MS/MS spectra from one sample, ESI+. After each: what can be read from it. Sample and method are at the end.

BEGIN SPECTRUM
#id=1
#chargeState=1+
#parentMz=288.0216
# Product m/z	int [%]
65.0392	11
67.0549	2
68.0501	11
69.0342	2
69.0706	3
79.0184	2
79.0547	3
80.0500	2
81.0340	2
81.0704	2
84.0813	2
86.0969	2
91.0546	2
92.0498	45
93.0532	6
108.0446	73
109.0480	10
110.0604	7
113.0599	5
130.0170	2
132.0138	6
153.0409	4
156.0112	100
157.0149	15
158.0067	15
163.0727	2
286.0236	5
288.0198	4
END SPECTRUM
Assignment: Likely formula C10H10ClN3O3S ([M+H]+, ion C10H11ClN3O3S+). A better scan would help confirm this. Eluted at 137 s.
Peak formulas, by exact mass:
- 65.0392 C5H5+
- 68.0501 C4H6N+
- 92.0498 C6H6N+
- 108.0446 C6H6NO+
- 110.0604 C6H8NO+
- 113.0599 C6H9O2+
- 156.0112 C6H6NO2S+
- 288.0198 C10H11ClN3O3S+ precursor
Ranked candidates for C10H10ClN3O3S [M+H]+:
- Cc1onc(NS(=O)(=O)c2ccc(N)cc2)c1Cl 47%
- something else 53%

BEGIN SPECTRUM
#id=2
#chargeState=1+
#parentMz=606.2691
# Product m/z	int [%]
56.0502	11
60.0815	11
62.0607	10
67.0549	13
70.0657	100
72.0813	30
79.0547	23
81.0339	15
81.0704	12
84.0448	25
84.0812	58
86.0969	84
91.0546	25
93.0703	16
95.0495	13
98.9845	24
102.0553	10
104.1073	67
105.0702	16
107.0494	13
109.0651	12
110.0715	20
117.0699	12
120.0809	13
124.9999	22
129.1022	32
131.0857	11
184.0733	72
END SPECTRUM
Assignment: Fragments with one fitting formula: 131.0857 C10H11+, 120.0809 C8H10N+, 117.0699 C9H9+, 110.0715 C5H8N3+, 109.0651 C7H9O+, 107.0494 C7H7O+, 105.0702 C8H9+, 104.1073 C5H14NO+, 102.0553 C4H8NO2+, 95.0495 C6H7O+, 93.0703 C7H9+, 91.0546 C7H7+, 86.0969 C5H12N+, 84.0812 C5H10N+, 84.0448 C4H6NO+, 81.0704 C6H9+, 81.0339 C5H5O+, 79.0547 C6H7+, 72.0813 C4H10N+, 70.0657 C4H8N+, 67.0549 C5H7+, 62.0607 C2H8NO+, 60.0815 C3H10N+, 56.0502 C3H6N+. Often a marker: 110.0715 (histidine immonium), 104.1073 (choline), 91.0546 (benzyl or tropylium); isomers are possible. Eluted at 137 s.

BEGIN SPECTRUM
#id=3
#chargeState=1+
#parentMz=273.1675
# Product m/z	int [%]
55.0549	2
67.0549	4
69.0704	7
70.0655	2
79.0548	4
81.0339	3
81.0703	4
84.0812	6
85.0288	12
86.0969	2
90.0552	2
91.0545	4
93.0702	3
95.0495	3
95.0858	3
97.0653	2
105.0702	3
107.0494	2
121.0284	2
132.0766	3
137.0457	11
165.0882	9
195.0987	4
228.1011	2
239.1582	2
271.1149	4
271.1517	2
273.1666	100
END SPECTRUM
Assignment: Fragments with one fitting formula: 105.0702 C8H9+, 95.0858 C7H11+, 93.0702 C7H9+, 91.0545 C7H7+, 86.0969 C5H12N+, 84.0812 C5H10N+, 81.0703 C6H9+, 79.0548 C6H7+, 70.0655 C4H8N+, 69.0704 C5H9+, 67.0549 C5H7+, 55.0549 C4H7+. Often a marker: 91.0545 (benzyl or tropylium), 86.0969 (leucine or isoleucine immonium), 84.0812 (lysine or pipecolate immonium); isomers are possible. Eluted at 138 s.

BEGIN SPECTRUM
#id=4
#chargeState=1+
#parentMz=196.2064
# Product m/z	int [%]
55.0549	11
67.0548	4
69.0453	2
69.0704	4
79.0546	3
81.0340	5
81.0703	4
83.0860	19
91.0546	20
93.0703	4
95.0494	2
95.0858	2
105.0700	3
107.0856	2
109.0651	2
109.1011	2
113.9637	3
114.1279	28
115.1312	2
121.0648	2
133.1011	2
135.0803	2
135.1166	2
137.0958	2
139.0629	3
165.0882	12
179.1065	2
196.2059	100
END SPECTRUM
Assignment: Likely formula C13H25N ([M+H]+, ion C13H26N+). Eluted at 138 s.
Peak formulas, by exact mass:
- 55.0549 C4H7+
- 67.0548 C5H7+
- 69.0704 C5H9+
- 79.0546 C6H7+
- 81.0703 C6H9+
- 83.0860 C6H11+
- 93.0703 C7H9+
- 95.0858 C7H11+
- 107.0856 C8H11+ (C5H15N lost)
- 109.1011 C8H13+ (C5H13N lost)
- 114.1279 C7H16N+ (C6H10 lost)
- 196.2059 C13H26N+ precursor
Ranked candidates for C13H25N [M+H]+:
- N,N-Dicyclohexylmethylamine, CN(C1CCCCC1)C1CCCCC1 15%
- something else 85%

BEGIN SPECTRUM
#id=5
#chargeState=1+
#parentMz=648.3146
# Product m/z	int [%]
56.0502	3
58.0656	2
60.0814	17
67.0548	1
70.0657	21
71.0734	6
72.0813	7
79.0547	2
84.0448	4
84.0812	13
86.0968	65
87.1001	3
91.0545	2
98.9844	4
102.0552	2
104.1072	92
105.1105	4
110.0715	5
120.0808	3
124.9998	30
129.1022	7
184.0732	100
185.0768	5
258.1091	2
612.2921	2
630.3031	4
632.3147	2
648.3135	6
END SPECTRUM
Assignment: Fragments with one fitting formula: 104.1072 C5H14NO+, 86.0968 C5H12N+, 84.0812 C5H10N+, 72.0813 C4H10N+, 70.0657 C4H8N+, 60.0814 C3H10N+. Often a marker: 104.1072 (choline), 70.0657 (proline immonium); isomers are possible. Eluted at 138 s.

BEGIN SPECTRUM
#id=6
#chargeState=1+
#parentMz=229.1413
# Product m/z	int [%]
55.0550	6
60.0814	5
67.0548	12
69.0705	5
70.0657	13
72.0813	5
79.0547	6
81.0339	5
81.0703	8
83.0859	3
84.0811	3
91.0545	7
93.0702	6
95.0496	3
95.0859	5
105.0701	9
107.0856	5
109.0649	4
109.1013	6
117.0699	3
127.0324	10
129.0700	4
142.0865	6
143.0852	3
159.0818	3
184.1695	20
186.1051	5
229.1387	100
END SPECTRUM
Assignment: Fragments with one fitting formula: 84.0811 C5H10N+, 72.0813 C4H10N+, 70.0657 C4H8N+, 60.0814 C3H10N+. Often a marker: 84.0811 (lysine or pipecolate immonium), 70.0657 (proline immonium); isomers are possible. Eluted at 138 s.

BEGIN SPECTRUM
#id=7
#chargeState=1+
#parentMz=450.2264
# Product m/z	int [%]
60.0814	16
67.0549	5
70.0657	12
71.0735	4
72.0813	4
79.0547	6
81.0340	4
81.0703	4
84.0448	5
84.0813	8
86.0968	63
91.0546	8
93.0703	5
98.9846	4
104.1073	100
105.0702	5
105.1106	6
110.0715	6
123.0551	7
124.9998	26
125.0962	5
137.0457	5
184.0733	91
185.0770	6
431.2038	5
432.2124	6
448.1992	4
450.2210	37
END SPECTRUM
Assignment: Fragments with one fitting formula: 110.0715 C5H8N3+, 105.0702 C8H9+, 104.1073 C5H14NO+, 91.0546 C7H7+, 86.0968 C5H12N+, 84.0813 C5H10N+, 79.0547 C6H7+, 70.0657 C4H8N+, 60.0814 C3H10N+. Often a marker: 104.1073 (choline); isomers are possible. Eluted at 139 s.

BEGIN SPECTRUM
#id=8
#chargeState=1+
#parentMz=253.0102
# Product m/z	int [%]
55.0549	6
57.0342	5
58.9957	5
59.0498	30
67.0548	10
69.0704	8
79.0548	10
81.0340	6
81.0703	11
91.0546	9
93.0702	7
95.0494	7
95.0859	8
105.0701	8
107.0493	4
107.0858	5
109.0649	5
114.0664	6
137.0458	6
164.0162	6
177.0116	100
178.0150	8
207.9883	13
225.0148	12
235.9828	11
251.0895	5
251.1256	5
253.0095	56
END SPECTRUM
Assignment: [M+H]+ of C10H8N2O2S2; best candidate, uncertain: Oc1ccc2nc(C3=NC(O)CS3)sc2c1. Eluted at 139 s.
Peak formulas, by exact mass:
- 57.0342 C3H5O+
- 58.9957 C2H3S+
- 79.0548 C6H7+
- 81.0340 C5H5O+
- 91.0546 C7H7+
- 93.0702 C7H9+
- 95.0494 C6H7O+
- 105.0701 C8H9+
- 107.0493 C7H7O+
- 164.0162 C8H6NOS+ (C2H3NOS lost)
- 177.0116 C8H5N2OS+ (C2H4OS lost)
- 207.9883 C9H6NOS2+ (CH3NO lost)
- 225.0148 C9H9N2OS2+ (CO lost)
- 253.0095 C10H9N2O2S2+ precursor
Ranked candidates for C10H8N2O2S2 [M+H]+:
- Oc1ccc2nc(C3=NC(O)CS3)sc2c1 56%
- something else 44%

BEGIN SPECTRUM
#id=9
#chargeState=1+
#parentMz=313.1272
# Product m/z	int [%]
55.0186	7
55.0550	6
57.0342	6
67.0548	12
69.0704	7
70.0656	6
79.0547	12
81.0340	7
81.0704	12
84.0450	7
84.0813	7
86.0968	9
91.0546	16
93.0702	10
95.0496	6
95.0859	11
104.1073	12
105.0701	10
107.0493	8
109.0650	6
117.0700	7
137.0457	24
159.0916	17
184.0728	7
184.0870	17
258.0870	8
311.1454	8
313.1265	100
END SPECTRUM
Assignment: Fragments with one fitting formula: 159.0916 C10H11N2+, 117.0700 C9H9+, 109.0650 C7H9O+, 107.0493 C7H7O+, 105.0701 C8H9+, 104.1073 C5H14NO+, 95.0859 C7H11+, 95.0496 C6H7O+, 93.0702 C7H9+, 91.0546 C7H7+, 86.0968 C5H12N+, 84.0813 C5H10N+, 84.0450 C4H6NO+, 81.0704 C6H9+, 81.0340 C5H5O+, 79.0547 C6H7+, 70.0656 C4H8N+, 69.0704 C5H9+, 67.0548 C5H7+, 57.0342 C3H5O+, 55.0550 C4H7+, 55.0186 C3H3O+. Often a marker: 159.0916 (tryptophan immonium), 104.1073 (choline), 91.0546 (benzyl or tropylium); isomers are possible. Eluted at 139 s.

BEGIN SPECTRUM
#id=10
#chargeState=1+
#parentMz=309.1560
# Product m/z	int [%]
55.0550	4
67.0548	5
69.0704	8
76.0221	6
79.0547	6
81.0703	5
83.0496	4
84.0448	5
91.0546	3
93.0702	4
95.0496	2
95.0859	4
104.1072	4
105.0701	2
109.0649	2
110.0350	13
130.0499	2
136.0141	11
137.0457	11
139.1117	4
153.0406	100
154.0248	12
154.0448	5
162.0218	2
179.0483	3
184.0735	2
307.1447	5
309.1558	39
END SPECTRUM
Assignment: Fragments with one fitting formula: 110.0350 C4H4N3O+, 84.0448 C4H6NO+, 81.0703 C6H9+, 79.0547 C6H7+, 69.0704 C5H9+. Eluted at 139 s.

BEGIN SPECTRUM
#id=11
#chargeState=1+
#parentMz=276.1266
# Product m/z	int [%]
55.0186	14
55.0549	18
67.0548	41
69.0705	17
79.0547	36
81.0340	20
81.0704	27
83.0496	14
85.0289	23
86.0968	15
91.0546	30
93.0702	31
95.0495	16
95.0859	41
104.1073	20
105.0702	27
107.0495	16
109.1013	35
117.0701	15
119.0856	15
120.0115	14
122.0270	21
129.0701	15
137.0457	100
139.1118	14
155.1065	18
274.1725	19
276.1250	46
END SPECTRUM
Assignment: The ion is C12H22NO4S+. A better scan would help confirm this. Eluted at 140 s.
Peak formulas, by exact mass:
- 55.0186 C3H3O+
- 55.0549 C4H7+
- 67.0548 C5H7+
- 69.0705 C5H9+
- 79.0547 C6H7+
- 81.0340 C5H5O+
- 81.0704 C6H9+
- 83.0496 C5H7O+
- 85.0289 C4H5O2+
- 86.0968 C5H12N+
- 91.0546 C7H7+
- 93.0702 C7H9+
- 95.0495 C6H7O+
- 95.0859 C7H11+
- 104.1073 C5H14NO+
- 105.0702 C8H9+
- 107.0495 C7H7O+
- 109.1013 C8H13+
- 117.0701 C9H9+
- 119.0856 C9H11+
- 120.0115 C3H6NO2S+
- 122.0270 C3H8NO2S+
- 129.0701 C10H9+
- 139.1118 C9H15O+
- 155.1065 C9H15O2+
- 276.1250 C12H22NO4S+ precursor

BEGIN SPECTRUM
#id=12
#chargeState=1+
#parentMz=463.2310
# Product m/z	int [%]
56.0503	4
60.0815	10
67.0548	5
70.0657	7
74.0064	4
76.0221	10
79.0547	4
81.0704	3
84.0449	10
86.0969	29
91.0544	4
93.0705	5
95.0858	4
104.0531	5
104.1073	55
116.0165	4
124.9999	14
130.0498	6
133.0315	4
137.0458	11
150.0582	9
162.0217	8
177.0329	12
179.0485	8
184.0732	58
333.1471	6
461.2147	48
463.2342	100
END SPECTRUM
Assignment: Fragments with one fitting formula: 130.0498 C5H8NO3+, 104.1073 C5H14NO+, 95.0858 C7H11+, 93.0705 C7H9+, 91.0544 C7H7+, 86.0969 C5H12N+, 84.0449 C4H6NO+, 81.0704 C6H9+, 79.0547 C6H7+, 70.0657 C4H8N+, 67.0548 C5H7+, 60.0815 C3H10N+, 56.0503 C3H6N+. Often a marker: 104.1073 (choline), 84.0449 (glutamate or glutamine fragment); isomers are possible. Eluted at 141 s.

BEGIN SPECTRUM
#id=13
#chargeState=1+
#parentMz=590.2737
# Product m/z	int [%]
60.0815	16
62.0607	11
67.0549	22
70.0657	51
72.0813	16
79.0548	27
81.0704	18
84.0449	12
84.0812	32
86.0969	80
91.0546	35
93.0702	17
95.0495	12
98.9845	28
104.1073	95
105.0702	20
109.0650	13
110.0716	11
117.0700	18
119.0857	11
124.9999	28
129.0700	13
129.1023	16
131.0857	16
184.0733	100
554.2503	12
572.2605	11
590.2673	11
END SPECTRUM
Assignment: Fragments with one fitting formula: 131.0857 C10H11+, 129.0700 C10H9+, 119.0857 C9H11+, 117.0700 C9H9+, 110.0716 C5H8N3+, 109.0650 C7H9O+, 105.0702 C8H9+, 104.1073 C5H14NO+, 95.0495 C6H7O+, 93.0702 C7H9+, 91.0546 C7H7+, 86.0969 C5H12N+, 84.0812 C5H10N+, 84.0449 C4H6NO+, 81.0704 C6H9+, 79.0548 C6H7+, 72.0813 C4H10N+, 70.0657 C4H8N+, 67.0549 C5H7+, 62.0607 C2H8NO+, 60.0815 C3H10N+. Often a marker: 104.1073 (choline), 91.0546 (benzyl or tropylium), 84.0812 (lysine or pipecolate immonium); isomers are possible. Eluted at 141 s.

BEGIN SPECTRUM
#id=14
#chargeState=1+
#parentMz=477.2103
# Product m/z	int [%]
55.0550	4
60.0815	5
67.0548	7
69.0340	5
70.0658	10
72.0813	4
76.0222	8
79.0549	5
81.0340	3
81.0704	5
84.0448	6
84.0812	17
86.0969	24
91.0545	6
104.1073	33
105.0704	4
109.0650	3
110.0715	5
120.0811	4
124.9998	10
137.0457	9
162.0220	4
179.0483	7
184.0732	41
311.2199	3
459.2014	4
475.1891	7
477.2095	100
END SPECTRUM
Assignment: Fragments with one fitting formula: 120.0811 C8H10N+, 110.0715 C5H8N3+, 109.0650 C7H9O+, 105.0704 C8H9+, 104.1073 C5H14NO+, 91.0545 C7H7+, 86.0969 C5H12N+, 84.0812 C5H10N+, 84.0448 C4H6NO+, 81.0704 C6H9+, 81.0340 C5H5O+, 79.0549 C6H7+, 72.0813 C4H10N+, 70.0658 C4H8N+, 69.0340 C4H5O+, 67.0548 C5H7+, 60.0815 C3H10N+, 55.0550 C4H7+. Often a marker: 104.1073 (choline), 84.0812 (lysine or pipecolate immonium), 70.0658 (proline immonium); isomers are possible. Tentative formulas, best first: C24H30N4NaO5+, score 0.09. Eluted at 141 s.

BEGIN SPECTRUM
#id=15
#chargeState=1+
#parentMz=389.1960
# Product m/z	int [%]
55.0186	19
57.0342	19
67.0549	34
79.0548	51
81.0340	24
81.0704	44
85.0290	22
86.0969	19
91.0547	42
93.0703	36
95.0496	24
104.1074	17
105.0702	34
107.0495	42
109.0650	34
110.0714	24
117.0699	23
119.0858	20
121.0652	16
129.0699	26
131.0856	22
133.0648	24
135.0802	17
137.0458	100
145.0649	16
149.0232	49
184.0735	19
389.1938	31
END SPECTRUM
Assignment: Fragments with one fitting formula: 131.0856 C10H11+, 129.0699 C10H9+, 121.0652 C8H9O+, 119.0858 C9H11+, 117.0699 C9H9+, 110.0714 C5H8N3+, 109.0650 C7H9O+, 107.0495 C7H7O+, 105.0702 C8H9+, 104.1074 C5H14NO+, 95.0496 C6H7O+, 93.0703 C7H9+, 91.0547 C7H7+, 86.0969 C5H12N+, 85.0290 C4H5O2+, 81.0704 C6H9+, 81.0340 C5H5O+, 79.0548 C6H7+, 67.0549 C5H7+, 57.0342 C3H5O+, 55.0186 C3H3O+. Often a marker: 110.0714 (histidine immonium), 104.1074 (choline), 91.0547 (benzyl or tropylium); isomers are possible. Tentative formulas, best first: C15H29N6O4S+, score 0.30. Eluted at 141 s.

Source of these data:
Source: Mus musculus
Mass spectrometer: Q Exactive
Study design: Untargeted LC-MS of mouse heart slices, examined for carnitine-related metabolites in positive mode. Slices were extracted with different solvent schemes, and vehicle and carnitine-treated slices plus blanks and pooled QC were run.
Method: C8 column, positive mode, Q Exactive
Latitude and longitude as deposited: 35.19 N, 97.44 W
Material: heart slices
Extract: methanol-water (1:1)
Treatment: carnitine
Data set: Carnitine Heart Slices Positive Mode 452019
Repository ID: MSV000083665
